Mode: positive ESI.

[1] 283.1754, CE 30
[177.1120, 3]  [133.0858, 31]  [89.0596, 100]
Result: Likely Hexaethylene glycol, OCCOCCOCCOCCOCCOCCO (C12H26O7, [M+H]+). Class: Organooxygen compounds. (p = 0.83). RT 3.2 min.
Possible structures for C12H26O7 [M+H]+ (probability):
- Hexaethylene glycol, OCCOCCOCCOCCOCCOCCO, p=0.83
- something else, p=0.17
Fragment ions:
- 89.0596 C4H9O2+ (piece *CCOCCO)
- 133.0858 C6H13O3+ (piece *CCOCCOCCO)

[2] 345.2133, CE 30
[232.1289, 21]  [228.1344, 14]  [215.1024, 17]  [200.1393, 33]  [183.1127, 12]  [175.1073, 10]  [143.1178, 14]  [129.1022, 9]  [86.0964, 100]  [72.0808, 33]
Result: [M+H]+ of C15H28N4O5; a weak lead is Ile-Asn-Val, CCC(C)C(N)C(=O)NC(CC(N)=O)C(=O)NC(C(=O)O)C(C)C or something close to it. (p = 0.52). RT 3.3 min.
Possible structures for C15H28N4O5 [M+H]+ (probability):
- Ile-Asn-Val, CCC(C)C(N)C(=O)NC(CC(N)=O)C(=O)NC(C(=O)O)C(C)C, p=0.38
- Leu-Asn-Val, CC(C)CC(N)C(=O)NC(CC(N)=O)C(=O)NC(C(=O)O)C(C)C, p=0.07
- something else, p=0.55
Fragment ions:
- 72.0808 C4H10N+
- 86.0964 C5H12N+
- 129.1022 C6H13N2O+
- 143.1178 C7H15N2O+
- 175.1073 C7H15N2O3+
- 183.1127 C9H15N2O2+
- 200.1393 C9H18N3O2+
- 215.1024 C9H15N2O4+
- 228.1344 C10H18N3O3+
- 232.1289 C9H18N3O4+

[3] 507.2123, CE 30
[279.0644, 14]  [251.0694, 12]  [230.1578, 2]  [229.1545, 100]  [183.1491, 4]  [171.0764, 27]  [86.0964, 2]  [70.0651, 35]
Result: Ion C20H35N4O9S+, likely [M+H]+ of C20H34N4O9S; structure open. Class: Polypeptides. (p = 0.86). RT 3.3 min.
Fragment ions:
- 70.0651 C4H8N+
- 171.0764 C7H11N2O3+
- 229.1545 C11H21N2O3+
- 279.0644 C9H15N2O6S+

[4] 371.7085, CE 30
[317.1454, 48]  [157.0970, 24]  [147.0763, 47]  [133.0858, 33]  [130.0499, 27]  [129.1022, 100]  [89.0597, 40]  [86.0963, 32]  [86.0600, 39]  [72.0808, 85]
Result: Reads as multiply charged ion. This ion alone may not settle the call. (p = 0.90) The spectrum may be mixed. RT 3.4 min.

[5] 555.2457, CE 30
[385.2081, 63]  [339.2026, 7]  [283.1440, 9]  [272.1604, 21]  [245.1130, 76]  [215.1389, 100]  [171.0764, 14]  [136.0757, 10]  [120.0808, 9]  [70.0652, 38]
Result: Tentative formulas, best first: C23H38F3N4O6S+ (100% of fragment height). Top candidate: [M+H]+ of C23H37F3N4O6S. If C23H38F3N4O6S+: fragments: 215.1389 C10H19N2O3+, 136.0757 C8H10NO+, 120.0808 C8H10N+, 70.0652 C4H8N+. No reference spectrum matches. The spectrum may be mixed. RT 3.4 min.

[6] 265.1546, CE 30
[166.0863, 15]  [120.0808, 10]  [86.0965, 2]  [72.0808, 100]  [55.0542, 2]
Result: Likely Valylphenylalanine, CC(C)C(N)C(=O)NC(Cc1ccccc1)C(=O)O or a close isomer (C14H20N2O3, [M+H]+). (p = 0.77). RT 3.4 min.
Possible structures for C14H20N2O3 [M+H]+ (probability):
- Valylphenylalanine, CC(C)C(N)C(=O)NC(Cc1ccccc1)C(=O)O, p=0.77
- something else, p=0.23
Fragment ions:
- 72.0808 C4H10N+
- 120.0808 C8H10N+
- 166.0863 C9H12NO2+ (C5H9NO lost)

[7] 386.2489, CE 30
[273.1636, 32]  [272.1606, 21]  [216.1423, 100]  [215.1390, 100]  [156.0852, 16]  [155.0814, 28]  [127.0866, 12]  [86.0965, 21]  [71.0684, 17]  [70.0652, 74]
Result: Ion C18H33N4O5+, likely [M+H]+ of C18H32N4O5; structure open. Class: Polypeptides. What was isolated is the M+1 isotope of that ion. (p = 0.92). RT 3.4 min.

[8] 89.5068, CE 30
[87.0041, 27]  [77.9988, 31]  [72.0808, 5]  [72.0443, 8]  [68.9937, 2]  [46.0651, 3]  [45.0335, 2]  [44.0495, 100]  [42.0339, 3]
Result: Formula: undetermined. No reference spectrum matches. RT 3.5 min.

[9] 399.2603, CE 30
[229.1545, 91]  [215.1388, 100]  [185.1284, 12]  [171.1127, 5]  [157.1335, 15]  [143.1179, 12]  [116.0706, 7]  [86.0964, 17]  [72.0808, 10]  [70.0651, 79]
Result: [M+H]+ of C19H34N4O5; a weak lead is CCC(C)C(NC(=O)C1CCCN1C(=O)C(NC(=O)C(C)N)C(C)C)C(=O)O or something close to it. (p = 0.52). RT 3.5 min.
Possible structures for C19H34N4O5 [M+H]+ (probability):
- CCC(C)C(NC(=O)C1CCCN1C(=O)C(NC(=O)C(C)N)C(C)C)C(=O)O, p=0.12
- CCC(C)C(NC(=O)C1CCCN1C(=O)C(C)NC(=O)C(N)C(C)C)C(=O)O (in silico), p=0.04
- something else, p=0.84
Fragment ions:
- 70.0651 C4H8N+
- 72.0808 C4H10N+
- 86.0964 C5H12N+
- 116.0706 C5H10NO2+
- 143.1179 C7H15N2O+
- 157.1335 C8H17N2O+
- 171.1127 C8H15N2O2+
- 185.1284 C9H17N2O2+
- 215.1388 C10H19N2O3+
- 229.1545 C11H21N2O3+

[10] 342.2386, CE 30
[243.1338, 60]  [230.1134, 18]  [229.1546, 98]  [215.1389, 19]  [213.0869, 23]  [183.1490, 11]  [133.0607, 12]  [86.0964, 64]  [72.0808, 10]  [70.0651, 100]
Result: Ion C17H32N3O4+, likely [M+H]+ of C17H31N3O4; structure open. Class: Carboxylic acids and derivatives. (p = 0.99) The spectrum may be mixed. RT 3.5 min.
Possible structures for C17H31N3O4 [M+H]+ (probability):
- Pro-Ile-Ile, CCC(C)C(NC(=O)C(NC(=O)C1CCCN1)C(C)CC)C(=O)O, p=0.06
- diprotin A, CCC(C)C(N)C(=O)N1CCCC1C(=O)NC(C(=O)O)C(C)CC, p=0.05
- something else, p=0.89
Fragment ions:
- 70.0651 C4H8N+
- 72.0808 C4H10N+
- 86.0964 C5H12N+
- 133.0607 C4H9N2O3+
- 183.1490 C10H19N2O+
- 213.0869 C9H13N2O4+
- 215.1389 C10H19N2O3+
- 229.1546 C11H21N2O3+
- 230.1134 C9H16N3O4+
- 243.1338 C11H19N2O4+ (C6H13N lost)

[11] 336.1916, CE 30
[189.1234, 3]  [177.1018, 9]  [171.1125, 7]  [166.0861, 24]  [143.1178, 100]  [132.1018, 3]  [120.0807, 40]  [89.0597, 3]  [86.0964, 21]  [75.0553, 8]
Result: [M+H]+ of C17H25N3O4; a weak lead is Gly-Leu-Phe, CC(C)CC(NC(=O)CN)C(=O)NC(Cc1ccccc1)C(=O)O or something close to it. (p = 0.51). RT 3.7 min.
Possible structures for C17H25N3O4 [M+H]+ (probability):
- Gly-Leu-Phe, CC(C)CC(NC(=O)CN)C(=O)NC(Cc1ccccc1)C(=O)O, p=0.29
- Gly-Phe-Leu, CC(C)CC(NC(=O)C(Cc1ccccc1)NC(=O)CN)C(=O)O, p=0.05
- Gly-Phe-Ile, CCC(C)C(NC(=O)C(Cc1ccccc1)NC(=O)CN)C(=O)O, p=0.05
- Gly-Ile-Phe, CCC(C)C(NC(=O)CN)C(=O)NC(Cc1ccccc1)C(=O)O, p=0.05
- something else, p=0.56
Fragment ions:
- 75.0553 C2H7N2O+
- 86.0964 C5H12N+
- 120.0807 C8H10N+
- 143.1178 C7H15N2O+
- 166.0861 C9H12NO2+
- 171.1125 C8H15N2O2+
- 177.1018 C10H13N2O+

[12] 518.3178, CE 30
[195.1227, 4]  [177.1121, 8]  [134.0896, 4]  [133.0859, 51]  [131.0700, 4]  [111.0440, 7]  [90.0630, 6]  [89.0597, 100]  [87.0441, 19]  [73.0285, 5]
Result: Ion C22H48NO12+, likely [M+NH4]+ of C22H44O12; structure open. This scan alone may not settle the call. (p = 0.80). RT 3.7 min.
Possible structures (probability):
- COC(=O)CCOCCOCCOCCOCCOCCOCCOCCOCCOCCO as [M+NH4]+, p=0.17
- NOCCOCCOCCOCCOCCOCCOCCOCCOCCOCCOCCO as [M+H]+, p=0.16
- something else, p=0.67
Fragment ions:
- 73.0285 C3H5O2+
- 87.0441 C4H7O2+
- 89.0597 C4H9O2+
- 111.0440 C6H7O2+
- 131.0700 C6H11O3+
- 133.0859 C6H13O3+
- 177.1121 C8H17O4+
- 195.1227 C8H19O5+

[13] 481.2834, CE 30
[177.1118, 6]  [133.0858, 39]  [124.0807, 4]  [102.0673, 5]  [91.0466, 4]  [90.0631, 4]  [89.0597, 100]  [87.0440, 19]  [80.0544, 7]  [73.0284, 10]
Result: Reads as multiply charged ion. This ion alone may not settle the call. (p = 0.90) The spectrum may be mixed. RT 3.8 min.

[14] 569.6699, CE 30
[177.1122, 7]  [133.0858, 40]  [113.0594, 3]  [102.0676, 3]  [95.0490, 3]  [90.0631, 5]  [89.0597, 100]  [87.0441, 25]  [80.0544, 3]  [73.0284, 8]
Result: Fragments with one fitting formula: 133.0858 C6H13O3+, 89.0597 C4H9O2+, 87.0441 C4H7O2+, 73.0284 C3H5O2+. Often a marker: 133.0858 (polyethylene glycol unit), 89.0597 (polyethylene glycol unit); isomers are possible. Formula: undetermined. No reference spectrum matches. The spectrum may be mixed. RT 3.9 min.

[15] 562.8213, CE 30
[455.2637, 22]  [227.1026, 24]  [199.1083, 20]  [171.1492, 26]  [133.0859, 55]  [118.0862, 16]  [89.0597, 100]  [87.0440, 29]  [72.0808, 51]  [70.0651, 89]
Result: Fragments with one fitting formula: 171.1492 C9H19N2O+, 133.0859 C6H13O3+, 118.0862 C5H12NO2+, 89.0597 C4H9O2+, 87.0440 C4H7O2+, 72.0808 C4H10N+, 70.0651 C4H8N+. Often a marker: 133.0859 (polyethylene glycol unit), 89.0597 (polyethylene glycol unit), 70.0651 (proline immonium); isomers are possible. Formula: undetermined. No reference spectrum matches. The spectrum may be mixed. RT 4.0 min.

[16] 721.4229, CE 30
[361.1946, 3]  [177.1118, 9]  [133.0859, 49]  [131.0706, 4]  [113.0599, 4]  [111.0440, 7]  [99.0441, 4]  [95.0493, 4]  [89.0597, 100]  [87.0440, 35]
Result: Fragments with one fitting formula: 133.0859 C6H13O3+, 111.0440 C6H7O2+, 89.0597 C4H9O2+, 87.0440 C4H7O2+. Often a marker: 133.0859 (polyethylene glycol unit), 89.0597 (polyethylene glycol unit); isomers are possible. Tentative formulas, best first: C33H61N4O13+ (91% of fragment height). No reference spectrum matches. The spectrum may be mixed. RT 4.0 min.

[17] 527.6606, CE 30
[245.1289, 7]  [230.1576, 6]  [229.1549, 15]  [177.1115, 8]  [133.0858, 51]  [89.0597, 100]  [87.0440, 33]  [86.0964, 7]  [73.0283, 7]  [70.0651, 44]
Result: Fragments with one fitting formula: 133.0858 C6H13O3+, 89.0597 C4H9O2+, 87.0440 C4H7O2+, 86.0964 C5H12N+, 73.0283 C3H5O2+, 70.0651 C4H8N+. Often a marker: 133.0858 (polyethylene glycol unit), 89.0597 (polyethylene glycol unit), 70.0651 (proline immonium); isomers are possible. Formula: undetermined. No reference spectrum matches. The spectrum may be mixed. RT 4.0 min.

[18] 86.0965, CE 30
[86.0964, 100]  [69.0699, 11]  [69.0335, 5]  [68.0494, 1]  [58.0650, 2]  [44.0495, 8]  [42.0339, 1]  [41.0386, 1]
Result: Ion C5H12N+, likely [M+H]+ of C5H11N; structure open. (p = 0.77). RT 4.1 min.
Fragment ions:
- 41.0386 C3H5+ (C2H7N lost)
- 42.0339 C2H4N+ (C3H8 lost)
- 44.0495 C2H6N+ (C3H6 lost)
- 58.0650 C3H8N+ (C2H4 lost)
- 69.0699 C5H9+ (NH3 lost)
- 86.0964 C5H12N+ precursor

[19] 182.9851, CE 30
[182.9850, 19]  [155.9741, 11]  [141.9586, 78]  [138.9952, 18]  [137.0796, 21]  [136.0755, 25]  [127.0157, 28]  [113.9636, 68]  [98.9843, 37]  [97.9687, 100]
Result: Reads as inorganic or metal-containing ion. (p = 0.80). RT 4.1 min.

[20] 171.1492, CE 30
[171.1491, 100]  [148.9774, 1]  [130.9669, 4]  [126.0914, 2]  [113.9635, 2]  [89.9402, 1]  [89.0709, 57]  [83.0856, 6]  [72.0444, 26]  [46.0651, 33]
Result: Likely 3-Cyclohexyl-1,1-dimethylurea, CN(C)C(=O)NC1CCCCC1 (C9H18N2O, [M+H]+). Class: Organic carbonic acids and derivatives. (p = 0.89). RT 4.2 min.
Possible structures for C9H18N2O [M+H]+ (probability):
- 3-Cyclohexyl-1,1-dimethylurea, CN(C)C(=O)NC1CCCCC1, p=0.89
- something else, p=0.11
Fragment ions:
- 46.0651 C2H8N+
- 72.0444 C3H6NO+ (C6H13N lost)
- 83.0856 C6H11+ (piece *C1CCCCC1)
- 89.0709 C3H9N2O+ (C6H10 lost)
- 171.1491 C9H19N2O+ precursor

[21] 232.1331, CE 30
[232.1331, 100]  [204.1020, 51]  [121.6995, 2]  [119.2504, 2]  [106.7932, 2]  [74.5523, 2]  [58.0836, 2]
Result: Composition C14H18NO2+; not identified further. This scan alone may not settle the call. (p = 0.97). RT 4.4 min.
Fragment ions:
- 204.1020 C12H14NO2+ (C2H4 lost)
- 232.1331 C14H18NO2+ precursor

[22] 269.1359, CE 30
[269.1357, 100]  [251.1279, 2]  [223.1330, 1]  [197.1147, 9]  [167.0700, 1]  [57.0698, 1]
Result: Best ion formula, uncertain: C12H22NaO5+. (p = 0.68). RT 4.4 min.
Fragment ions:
- 57.0698 C4H9+
- 167.0700 C9H11O3+
- 197.1147 C9H18NaO3+ (C3H4O2 lost)
- 269.1357 C12H22NaO5+ precursor

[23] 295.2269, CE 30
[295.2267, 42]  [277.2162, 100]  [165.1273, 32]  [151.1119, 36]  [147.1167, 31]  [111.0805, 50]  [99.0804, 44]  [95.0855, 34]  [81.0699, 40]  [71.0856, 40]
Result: Ion C18H31O3+, likely [M+H]+ of C18H30O3; structure open. Class: Fatty Acyls. (p = 0.96). RT 4.5 min.
Fragment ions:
- 71.0856 C5H11+
- 81.0699 C6H9+
- 95.0855 C7H11+
- 99.0804 C6H11O+
- 111.0805 C7H11O+
- 147.1167 C11H15+
- 151.1119 C10H15O+
- 165.1273 C11H17O+
- 277.2162 C18H29O2+ (H2O lost)
- 295.2267 C18H31O3+ precursor

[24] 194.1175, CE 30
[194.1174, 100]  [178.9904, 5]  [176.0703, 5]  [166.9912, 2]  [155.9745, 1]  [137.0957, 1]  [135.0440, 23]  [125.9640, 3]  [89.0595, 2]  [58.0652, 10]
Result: Neutral losses: C3H9N to 135.0440. Fragments with one fitting formula: 89.0595 C4H9O2+, 58.0652 C3H8N+. Formula: undetermined. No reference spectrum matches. RT 4.6 min.

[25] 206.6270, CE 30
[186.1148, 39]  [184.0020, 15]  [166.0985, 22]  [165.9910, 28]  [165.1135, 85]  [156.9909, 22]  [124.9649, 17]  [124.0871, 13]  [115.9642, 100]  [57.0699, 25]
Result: Formula: undetermined. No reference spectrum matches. The spectrum may be mixed. RT 4.6 min.

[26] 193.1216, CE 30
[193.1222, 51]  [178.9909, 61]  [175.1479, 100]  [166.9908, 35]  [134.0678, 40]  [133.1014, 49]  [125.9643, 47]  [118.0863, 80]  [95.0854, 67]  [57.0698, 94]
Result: Neutral losses: C2H4O2 to 133.1014. Fragments with one fitting formula: 133.1014 C10H13+, 95.0854 C7H11+, 57.0698 C4H9+. Formula: undetermined. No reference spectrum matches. RT 4.8 min.

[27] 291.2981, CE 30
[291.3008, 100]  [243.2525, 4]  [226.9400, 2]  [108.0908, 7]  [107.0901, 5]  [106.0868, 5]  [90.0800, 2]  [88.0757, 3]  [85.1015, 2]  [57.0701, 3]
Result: Fragments with one fitting formula: 88.0757 C4H10NO+, 85.1015 C6H13+, 57.0701 C4H9+. Formula: undetermined. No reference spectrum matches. RT 4.8 min.

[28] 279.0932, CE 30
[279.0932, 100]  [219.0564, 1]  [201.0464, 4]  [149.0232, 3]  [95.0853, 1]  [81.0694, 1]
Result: C18H15OP, seen as [M+H]+; assigned to Triphenylphosphine oxide, O=P(c1ccccc1)(c1ccccc1)c1ccccc1. RT 4.8 min.

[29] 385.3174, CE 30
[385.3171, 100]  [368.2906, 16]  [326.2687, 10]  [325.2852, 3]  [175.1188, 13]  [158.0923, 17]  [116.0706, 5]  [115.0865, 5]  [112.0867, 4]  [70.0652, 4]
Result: Ion C20H41N4O3+, likely [M+H]+ of C20H40N4O3; structure open. This scan alone may not settle the call. (p = 0.78). RT 4.8 min.
Fragment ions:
- 70.0652 C4H8N+
- 112.0867 C5H10N3+
- 115.0865 C5H11N2O+
- 116.0706 C5H10NO2+
- 158.0923 C6H12N3O2+
- 175.1188 C6H15N4O2+
- 325.2852 C19H37N2O2+ (CH4N2O lost)
- 326.2687 C19H36NO3+ (CH5N3 lost)
- 368.2906 C20H38N3O3+ (NH3 lost)
- 385.3171 C20H41N4O3+ precursor

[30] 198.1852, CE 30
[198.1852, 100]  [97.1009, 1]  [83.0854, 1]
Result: Best ion formula, uncertain: C12H24NO+. This scan alone may not settle the call. (p = 0.82). RT 4.9 min.
Fragment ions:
- 83.0854 C6H11+
- 97.1009 C7H13+
- 198.1852 C12H24NO+ precursor

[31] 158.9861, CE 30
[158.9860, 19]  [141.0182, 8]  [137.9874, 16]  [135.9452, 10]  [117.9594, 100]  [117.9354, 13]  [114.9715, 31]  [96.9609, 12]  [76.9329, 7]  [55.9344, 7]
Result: Reads as inorganic or metal-containing ion. (p = 0.80) The spectrum may be mixed. RT 4.9 min.

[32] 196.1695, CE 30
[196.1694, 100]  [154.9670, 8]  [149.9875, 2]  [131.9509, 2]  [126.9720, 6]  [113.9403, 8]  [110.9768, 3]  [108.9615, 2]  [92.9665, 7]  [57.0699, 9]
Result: Fragments with one fitting formula: 57.0699 C4H9+. Formula: undetermined. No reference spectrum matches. The spectrum may be mixed. RT 4.9 min.

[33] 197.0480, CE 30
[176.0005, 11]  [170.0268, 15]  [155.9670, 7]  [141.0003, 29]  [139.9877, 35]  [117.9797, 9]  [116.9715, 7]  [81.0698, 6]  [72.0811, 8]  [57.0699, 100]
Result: Fragments with one fitting formula: 81.0698 C6H9+, 57.0699 C4H9+. Formula: undetermined. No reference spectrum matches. RT 4.9 min.

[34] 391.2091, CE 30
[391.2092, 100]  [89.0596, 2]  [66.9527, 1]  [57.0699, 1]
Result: Likely Cc1cc(CCC(=O)OCCOCCOCCO)cc(C(C)(C)C)c1O (C20H32O6, [M+Na]+). Class: Benzene and substituted derivatives. This ion alone may not settle the call. (p = 0.73). RT 4.9 min.
Fragment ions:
- 57.0699 C4H9+ (piece *C(C)(C)C)
- 89.0596 C4H9O2+ (piece *CCOCCO)
- 391.2092 C20H32NaO6+ precursor

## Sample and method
Source: Lacticaseibacillus casei
Instrument: Thermo Orbitrap Exploris 120
This injection: genotype: evolved strain; material: bacterial cells; treatment: hydrogen peroxide oxidative stress; medium: MRS; method: positive ion mode, reversed phase; time: 2 hours; dose: 1.5 mM
Project: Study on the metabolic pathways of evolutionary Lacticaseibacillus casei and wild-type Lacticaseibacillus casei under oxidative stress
